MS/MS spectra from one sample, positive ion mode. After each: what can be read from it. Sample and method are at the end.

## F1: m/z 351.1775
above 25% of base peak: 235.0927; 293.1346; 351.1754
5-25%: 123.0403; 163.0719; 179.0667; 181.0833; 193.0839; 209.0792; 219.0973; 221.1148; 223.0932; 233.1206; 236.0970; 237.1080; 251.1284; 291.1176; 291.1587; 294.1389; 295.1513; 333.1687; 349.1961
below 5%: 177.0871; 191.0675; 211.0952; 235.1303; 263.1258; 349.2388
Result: Best ion formula, uncertain: C17H28NaO6+. A better scan would help confirm this. Retention 708 s.

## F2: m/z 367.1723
above 25% of base peak: 121.0617 [C6H10NaO+]; 123.0420 [C5H8NaO2+]; 179.0668 [C8H12NaO3+]; 195.0981 [C9H16NaO3+]; 237.1089 [C11H18NaO4+]; 309.1663 [C15H26NaO5+ (C2H2O2 lost)]; 367.1697 [C17H28NaO7+ precursor]
5-25%: 137.0581 [C6H10NaO2+]; 164.0803; 165.0530 [C7H10NaO3+]; 179.1036 [C9H16NaO2+]; 181.0829 [C8H14NaO3+]; 183.0641 [C9H11O4+]; 193.0832 [C9H14NaO3+]; 197.1175 [C11H17O3+]; 209.0766; 221.1177 [C13H17O3+]; 223.0934 [C10H16NaO4+]; 235.0945 [C11H16NaO4+]; 235.1300 [C12H20NaO3+]; 251.1262; 265.1384; 293.1348 [C14H22NaO5+ (C3H6O2 lost)]; 295.1494; 307.1510 [C15H24NaO5+ (C2H4O2 lost)]; 309.1302 [C14H22NaO6+ (C3H6O lost)]; 365.1581; 365.1932
Result: Ion C17H28NaO7+, likely [M+Na]+ of C17H28O7; structure open. A better scan would help confirm this. Confidence 0.77. Retention 694 s.

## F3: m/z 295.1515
above 25% of base peak: 90.9762; 179.0672 [C8H12NaO3+]; 195.0986 [C9H16NaO3+]; 237.1092 [C11H18NaO4+ (C3H6O lost)]
5-25%: 123.0412 [C5H8NaO2+]; 137.0565 [C6H10NaO2+]; 158.9644; 165.0526 [C7H10NaO3+]; 180.0693; 183.0611; 196.1056; 235.0945 [C11H16NaO4+ (C3H8O lost)]; 235.1307 [C12H20NaO3+ (C2H4O2 lost)]; 236.1056; 238.1140; 293.1357; 295.1531 [C14H24NaO5+ precursor]
below 5%: 158.1947; 223.0923
Result: Best ion formula, uncertain: C14H24NaO5+. Confidence 0.80. Retention 720 s.
Ranked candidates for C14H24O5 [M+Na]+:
- 1,2-bis[(4S)-2,2-dimethyl-1,3-dioxolan-4-yl]but-3-en-2-ol, C=CC(O)(CC1COC(C)(C)O1)C1COC(C)(C)O1 16%
- something else 84%

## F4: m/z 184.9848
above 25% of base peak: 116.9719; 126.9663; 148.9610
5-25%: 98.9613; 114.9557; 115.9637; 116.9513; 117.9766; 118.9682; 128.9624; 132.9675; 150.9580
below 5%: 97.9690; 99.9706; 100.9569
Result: Reads as inorganic or metal-containing ion. Confidence 0.80. Retention 732 s.

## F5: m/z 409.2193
above 25% of base peak: 123.0421 [C5H8NaO2+]; 179.0663; 209.0780 [C9H14NaO4+]; 223.0943 [C10H16NaO4+]; 237.1090 [C11H18NaO4+]; 295.1525; 351.1755; 407.2037; 409.2185 [C20H34NaO7+ precursor]
5-25%: 137.0563 [C6H10NaO2+]; 165.0522 [C7H10NaO3+]; 165.0867; 177.0892 [C9H14NaO2+]; 179.1036 [C9H16NaO2+]; 181.0799; 193.0813; 195.1002; 221.1160 [C13H17O3+]; 235.1310 [C12H20NaO3+]; 249.1102 [C12H18NaO4+]; 277.1395; 279.1572 [C14H24NaO4+]; 291.1613; 307.1458; 335.1841 [C19H27O5+ (CH7NaO2 lost)]; 349.1608 [C17H26NaO6+ (C3H8O lost)]; 352.1815; 407.2394
Result: Best ion formula, uncertain: C20H34NaO7+. The call may need more than this one scan. Confidence 0.72. Retention 677 s.

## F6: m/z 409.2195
above 25% of base peak: 123.0425 [C5H8NaO2+]; 179.0679 [C8H12NaO3+]; 179.1044 [C9H16NaO2+]; 195.0984 [C9H16NaO3+]; 223.0928; 237.1091 [C11H18NaO4+]; 351.1758; 407.2361; 409.2196 [C20H34NaO7+ precursor]
5-25%: 121.0636; 137.0583; 163.0750 [C10H11O2+]; 177.0895; 181.0844; 193.0797; 205.0441; 205.0868; 235.1319 [C14H19O3+]; 265.1027; 277.1391; 279.1176; 281.1386 [C15H21O5+]; 291.1540; 293.1360 [C14H22NaO5+]; 295.1514 [C14H24NaO5+]; 349.1556; 349.1969 [C18H30NaO5+ (C2H4O2 lost)]; 407.2000
Result: Best ion formula, uncertain: C20H34NaO7+. A better scan would help confirm this. Confidence 0.76. Retention 710 s.

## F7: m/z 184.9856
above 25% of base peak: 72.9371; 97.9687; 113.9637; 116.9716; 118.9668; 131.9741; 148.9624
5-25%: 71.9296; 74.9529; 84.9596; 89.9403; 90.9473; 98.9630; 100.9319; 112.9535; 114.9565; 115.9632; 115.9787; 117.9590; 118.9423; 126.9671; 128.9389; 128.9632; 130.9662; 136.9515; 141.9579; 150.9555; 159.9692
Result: Reads as inorganic or metal-containing ion. Confidence 0.80. Retention 736 s.

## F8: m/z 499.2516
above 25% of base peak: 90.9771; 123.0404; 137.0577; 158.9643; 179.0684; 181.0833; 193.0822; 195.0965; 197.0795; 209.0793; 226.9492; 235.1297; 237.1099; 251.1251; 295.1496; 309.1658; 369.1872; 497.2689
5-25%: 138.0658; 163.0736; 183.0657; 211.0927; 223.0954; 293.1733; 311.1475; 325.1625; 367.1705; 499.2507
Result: Best ion formula, uncertain: C23H40NaO10+. A better scan would help confirm this. Retention 711 s.

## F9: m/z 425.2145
above 25% of base peak: 123.0403; 179.0675 [C8H12NaO3+]; 193.0823 [C9H14NaO3+]; 195.0983 [C9H16NaO3+]; 237.1085 [C11H18NaO4+]; 295.1518 [C14H24NaO5+]; 423.2020; 423.2313; 425.2142 [C20H34NaO8+ precursor]
5-25%: 137.0567 [C6H10NaO2+]; 151.0737 [C7H12NaO2+]; 163.0723 [C8H12NaO2+]; 177.0878 [C9H14NaO2+]; 179.1078; 181.0828 [C8H14NaO3+]; 197.0799 [C10H13O4+]; 209.0776 [C9H14NaO4+]; 221.1147 [C11H18NaO3+]; 223.0921; 235.0931 [C11H16NaO4+]; 235.1311 [C12H20NaO3+]; 238.1151; 251.0857; 293.1351 [C14H22NaO5+]; 307.1563; 351.1792 [C19H27O6+ (CH7NaO2 lost)]; 365.1938 [C18H30NaO6+ (C2H4O2 lost)]; 367.1986
Result: Ion C20H34NaO8+, likely [M+Na]+ of C20H34O8; structure open. Confidence 0.90. Retention 690 s.

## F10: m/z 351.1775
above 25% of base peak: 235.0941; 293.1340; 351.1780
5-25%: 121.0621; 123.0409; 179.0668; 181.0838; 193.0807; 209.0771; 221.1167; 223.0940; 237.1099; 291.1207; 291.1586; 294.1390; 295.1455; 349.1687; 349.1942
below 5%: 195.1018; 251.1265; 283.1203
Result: Ion C17H28NaO6+, likely [M+Na]+ of C17H28O6; structure open. Retention 677 s.

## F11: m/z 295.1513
above 25% of base peak: 179.0677 [C8H12NaO3+]; 195.0987 [C9H16NaO3+]; 237.1086 [C11H18NaO4+ (C3H6O lost)]
5-25%: 90.9766; 123.0410 [C5H8NaO2+]; 158.1872; 158.9632; 180.0719; 181.0817; 235.0931 [C11H16NaO4+ (C3H8O lost)]; 235.1291; 238.1104; 293.1329; 295.1486 [C14H24NaO5+ precursor]
below 5%: 163.0729 [C8H12NaO2+]; 221.1142 [C11H18NaO3+ (C3H6O2 lost)]; 236.0983; 254.2833; 293.1689
Result: Best ion formula, uncertain: C14H24NaO5+. Confidence 0.80. Retention 689 s.
Ranked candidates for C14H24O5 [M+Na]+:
- 1,2-bis[(4S)-2,2-dimethyl-1,3-dioxolan-4-yl]but-3-en-2-ol, C=CC(O)(CC1COC(C)(C)O1)C1COC(C)(C)O1 16%
- something else 84%

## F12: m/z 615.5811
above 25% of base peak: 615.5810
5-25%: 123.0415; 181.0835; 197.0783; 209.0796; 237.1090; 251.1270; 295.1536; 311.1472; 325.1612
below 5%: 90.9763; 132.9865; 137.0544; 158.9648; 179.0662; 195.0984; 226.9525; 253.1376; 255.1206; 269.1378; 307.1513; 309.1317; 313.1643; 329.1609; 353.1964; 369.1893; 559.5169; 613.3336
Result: Losses from the precursor: C4H8 to 559.5169. No confident formula. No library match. Retention 682 s.

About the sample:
Species: Ceratotherium simum simum
MS platform: maXis
Preparation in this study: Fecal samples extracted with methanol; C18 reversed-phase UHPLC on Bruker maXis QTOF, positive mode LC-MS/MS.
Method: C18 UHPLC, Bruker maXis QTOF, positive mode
Material: feces
Extract: methanol
Data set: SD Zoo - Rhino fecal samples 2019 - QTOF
Keywords: rhino, transition, fecal metabolome
